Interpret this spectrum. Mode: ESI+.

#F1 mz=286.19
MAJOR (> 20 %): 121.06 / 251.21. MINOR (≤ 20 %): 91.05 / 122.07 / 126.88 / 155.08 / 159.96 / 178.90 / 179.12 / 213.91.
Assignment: [M+H]+ of C17H23N3O; best candidate, uncertain: Mepyramine, COc1ccc(CN(CCN(C)C)c2ccccn2)cc1. Confidence 0.69. Retention time: 2.8 min.
Ranked candidates for C17H23N3O [M+H]+: Mepyramine, COc1ccc(CN(CCN(C)C)c2ccccn2)cc1: 0.69 | not listed: 0.31

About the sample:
Mass spectrometer: maXis
Run details: extract: methanol; run type: standard; dose: 10 µM
Data set: NIH Pharmacologically Active Library
